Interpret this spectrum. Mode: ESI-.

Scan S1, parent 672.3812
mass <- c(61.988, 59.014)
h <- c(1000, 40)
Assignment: Candidate ion formulas, none certain: C30H58NO15- 0.81. Energy setting: 27.5.

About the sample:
Species named by the depositors: Arundina graminifolia
Instrument: Q Exactive
Title: Reference metabolome of Arundina graminifolia, several tissues, redundant spectra removed
